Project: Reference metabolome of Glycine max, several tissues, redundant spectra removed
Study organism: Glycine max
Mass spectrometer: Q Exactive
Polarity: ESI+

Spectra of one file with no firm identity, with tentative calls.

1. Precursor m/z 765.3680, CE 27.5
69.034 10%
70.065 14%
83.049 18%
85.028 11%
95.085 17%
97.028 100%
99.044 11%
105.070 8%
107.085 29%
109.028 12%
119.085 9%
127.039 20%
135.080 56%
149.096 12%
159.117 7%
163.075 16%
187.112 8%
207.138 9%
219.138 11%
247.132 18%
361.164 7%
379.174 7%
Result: Low-mass fragments fit 159.117 C12H15+, 149.096 C10H13O+, 135.080 C9H11O+, 127.039 C6H7O3+, 119.085 C9H11+, 109.028 C6H5O2+, 107.085 C8H11+, 105.070 C8H9+, 99.044 C5H7O2+, 97.028 C5H5O2+, 95.085 C7H11+, 85.028 C4H5O2+, 83.049 C5H7O+, 70.065 C4H8N+, 69.034 C4H5O+.

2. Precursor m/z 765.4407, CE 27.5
73.028 23% C3H5O2+
81.070 36% C6H9+
85.028 23% C4H5O2+
93.070 38% C7H9+
95.013 34% C5H3O2+
95.085 92% C7H11+
105.070 28% C8H9+
107.085 48% C8H11+
109.101 33% C8H13+
119.085 47% C9H11+
121.101 40% C9H13+
133.101 34% C10H13+
135.117 29% C10H15+
141.018 81% C6H5O4+
147.117 24% C11H15+
149.132 29% C11H17+
159.117 30% C12H15+
161.133 29% C12H17+
175.148 23% C13H19+
201.164 25% C15H21+
421.346 44% C30H45O+
439.356 100% C30H47O2+
Result: Tentatively CC1(C)CC(=O)C2(C)CCC3(C)C(=CCC4C5(C)CCC(OC6OC(C(=O)O)C(O)C(O)C6OC6OCC(O)C(O)C6O)C(C)(CO)C5CCC43C)C2C1 or a related isomer (C41H64O13, [M+H]+). Confidence 0.51.

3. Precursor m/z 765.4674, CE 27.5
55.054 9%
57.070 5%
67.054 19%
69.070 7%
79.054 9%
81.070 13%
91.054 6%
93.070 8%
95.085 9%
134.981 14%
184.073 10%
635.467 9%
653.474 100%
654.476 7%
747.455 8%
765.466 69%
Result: Low-mass fragments fit 95.085 C7H11+, 93.070 C7H9+, 91.054 C7H7+, 81.070 C6H9+, 79.054 C6H7+, 69.070 C5H9+, 67.054 C5H7+, 55.054 C4H7+.

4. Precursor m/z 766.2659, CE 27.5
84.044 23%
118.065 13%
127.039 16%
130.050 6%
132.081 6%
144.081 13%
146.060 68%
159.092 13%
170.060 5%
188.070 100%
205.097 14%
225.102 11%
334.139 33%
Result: Low-mass fragments fit 159.092 C10H11N2+, 144.081 C10H10N+, 132.081 C9H10N+, 130.050 C5H8NO3+, 127.039 C6H7O3+, 118.065 C8H8N+, 84.044 C4H6NO+. Possible markers: 84.044 (glutamate or glutamine fragment).

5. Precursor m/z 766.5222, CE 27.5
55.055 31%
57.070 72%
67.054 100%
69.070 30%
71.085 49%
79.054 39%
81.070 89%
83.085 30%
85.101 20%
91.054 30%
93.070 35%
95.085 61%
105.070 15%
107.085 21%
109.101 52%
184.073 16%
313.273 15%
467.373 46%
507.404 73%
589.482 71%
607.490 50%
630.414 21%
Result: Low-mass fragments fit 109.101 C8H13+, 107.085 C8H11+, 105.070 C8H9+, 95.085 C7H11+, 93.070 C7H9+, 91.054 C7H7+, 85.101 C6H13+, 83.085 C6H11+, 81.070 C6H9+, 79.054 C6H7+, 71.085 C5H11+, 69.070 C5H9+, 67.054 C5H7+, 57.070 C4H9+, 55.055 C4H7+. Possible markers: 91.054 (benzyl or tropylium).

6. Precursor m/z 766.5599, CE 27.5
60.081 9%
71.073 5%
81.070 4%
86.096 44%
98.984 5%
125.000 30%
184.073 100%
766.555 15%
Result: Low-mass fragments fit 86.096 C5H12N+, 60.081 C3H10N+.

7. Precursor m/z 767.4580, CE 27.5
73.028 31% C3H5O2+
81.070 49% C6H9+
85.028 28% C4H5O2+
93.070 37% C7H9+
95.013 41% C5H3O2+
95.085 100% C7H11+
105.070 34% C8H9+
107.085 67% C8H11+
109.101 64% C8H13+
119.085 49% C9H11+
121.101 54% C9H13+
133.101 44% C10H13+
135.117 35% C10H15+
141.018 97% C6H5O4+
147.117 34% C11H15+
149.132 27% C11H17+
159.117 30% C12H15+
161.132 34% C12H17+
163.148 28% C12H19+
203.179 36% C15H23+
423.362 83% C30H47O+
441.372 77% C30H49O2+
Result: Likely Soyasaponin IV, CC1(C)CC(O)C2(C)CCC3(C)C(=CCC4C5(C)CCC(OC6OC(C(=O)O)C(O)C(O)C6OC6OCC(O)C(O)C6O)C(C)(CO)C5CCC43C)C2C1 or a close isomer (C41H66O13, [M+H]+). Class: Prenol lipids. Confidence 0.90.
Chance of each structure for C41H66O13 [M+H]+: Soyasaponin IV, CC1(C)CC(O)C2(C)CCC3(C)C(=CCC4C5(C)CCC(OC6OC(C(=O)O)C(O)C(O)C6OC6OCC(O)C(O)C6O)C(C)(CO)C5CCC43C)C2C1 0.18; not listed 0.82

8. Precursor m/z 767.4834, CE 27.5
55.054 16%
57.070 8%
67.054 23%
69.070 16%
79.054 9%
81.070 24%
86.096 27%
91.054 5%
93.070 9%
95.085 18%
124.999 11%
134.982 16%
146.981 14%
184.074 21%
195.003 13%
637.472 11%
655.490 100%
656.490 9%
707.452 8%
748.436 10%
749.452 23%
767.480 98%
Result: Low-mass fragments fit 95.085 C7H11+, 93.070 C7H9+, 86.096 C5H12N+, 81.070 C6H9+, 79.054 C6H7+, 69.070 C5H9+, 67.054 C5H7+, 57.070 C4H9+, 55.054 C4H7+.

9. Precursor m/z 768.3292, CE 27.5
69.034 19% C4H5O+
70.065 13%
81.033 15% C5H5O+
84.044 15%
85.028 61% C4H5O2+
95.049 9% C6H7O+
97.028 29% C5H5O2+
99.044 48% C5H7O2+
103.039 92% C4H7O3+
109.028 21% C6H5O2+
119.086 8% C9H11+
127.039 100% C6H7O3+
145.049 34% C6H9O4+
146.060 20%
161.096 7% C11H13O+
163.060 31% C6H11O5+
188.070 22% C11H10NO2+
189.074 9%
199.111 9% C14H15O+
247.132 19% C15H19O3+
265.143 21% C15H21O4+
307.102 19% C12H19O9+
Result: Ion formula probably C33H54NO19+. Confidence 0.57.

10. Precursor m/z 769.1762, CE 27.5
65.039 9% C5H5+
86.096 6%
139.039 5% C7H7O3+
149.023 100% C8H5O3+
184.073 8%
193.049 62% C10H9O4+
385.090 5% C20H17O8+
769.173 12% precursor
Result: [M+H]+ of C40H32O16; best candidate, uncertain: O=C1OCCOC(=O)c2ccc(cc2)C(=O)OCCOC(=O)c2ccc(cc2)C(=O)OCCOC(=O)c2ccc(cc2)C(=O)OCCOC(=O)c2ccc1cc2. Confidence 0.51.
Chance of each structure for C40H32O16 [M+H]+: O=C1OCCOC(=O)c2ccc(cc2)C(=O)OCCOC(=O)c2ccc(cc2)C(=O)OCCOC(=O)c2ccc(cc2)C(=O)OCCOC(=O)c2ccc1cc2 0.51; not listed 0.49

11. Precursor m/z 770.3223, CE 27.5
70.065 11%
81.070 6% C6H9+
84.044 7%
84.081 9%
91.054 9% C7H7+
97.028 49% C5H5O2+
107.085 6% C8H11+
109.101 11% C8H13+
110.071 7%
119.049 23% C8H7O+
121.101 6% C9H13+
133.101 14% C10H13+
147.044 100% C9H7O2+
159.080 12% C11H11O+
167.034 9% C8H7O4+
167.143 6% C11H19O+
169.064 5% C12H9O+
187.075 5% C12H11O2+
209.153 20% C13H21O2+
215.070 7% C13H11O3+
261.075 19% C14H13O5+
527.140 6% C23H27O14+
Result: Ion C36H52NO17+, likely [M+NH4]+ of C36H48O17; structure open. Confidence 0.79.

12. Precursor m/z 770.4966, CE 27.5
55.055 30% C4H7+
67.054 100% C5H7+
69.070 27% C5H9+
79.054 54% C6H7+
81.070 91% C6H9+
83.085 14% C6H11+
86.096 21% C5H12N+
91.054 44% C7H7+
93.070 48% C7H9+
95.049 12% C6H7O+
95.085 58% C7H11+
105.070 34% C8H9+
107.085 18% C8H11+
109.101 21% C8H13+
119.085 20% C9H11+
125.000 15% C2H6O4P+
131.085 14% C10H11+
133.101 12% C10H13+
184.073 38% C5H15NO4P+
571.433 16%
611.464 37%
629.475 20%
Result: Ion formula probably C41H73NO10P+. Confidence 0.68.

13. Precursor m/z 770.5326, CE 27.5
60.056 4%
60.081 9% C3H10N+
67.054 5% C5H7+
71.073 4%
81.070 4% C6H9+
86.096 51% C5H12N+
98.984 5% H4O4P+
125.000 33% C2H6O4P+
184.073 100% C5H15NO4P+
752.521 6% C42H75NO8P+ loss of H2O
Result: A weak lead: PC 34:4;O, C42H76NO9P, [M+H]+. Confidence 0.69.

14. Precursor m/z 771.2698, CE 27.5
70.065 9%
84.081 5%
85.028 5% C4H5O2+
97.028 21% C5H5O2+
99.044 6% C5H7O2+
103.039 5% C4H7O3+
105.070 8% C8H9+
127.039 100% C6H7O3+
133.101 8% C10H13+
161.096 9% C11H13O+
433.134 4% C18H25O12+
Result: Ion formula probably C35H47O19+. Confidence 0.82.

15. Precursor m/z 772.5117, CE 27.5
55.055 40% C4H7+
67.054 100% C5H7+
69.070 30% C5H9+
79.054 39% C6H7+
81.070 85% C6H9+
83.085 22% C6H11+
91.054 33% C7H7+
93.070 37% C7H9+
95.085 64% C7H11+
97.101 10% C7H13+
105.070 16% C8H9+
107.085 21% C8H11+
109.101 29% C8H13+
119.085 14% C9H11+
121.101 12% C9H13+
133.101 13% C10H13+
184.073 14% C5H15NO4P+
491.372 26% C30H51O5+
531.403 23% C33H55O5+
613.481 57%
614.481 12% C39H67O3P+•
631.494 16% C39H67O6+
Result: Ion formula probably C41H75NO10P+. Class: Glycerophospholipids. Confidence 0.89.
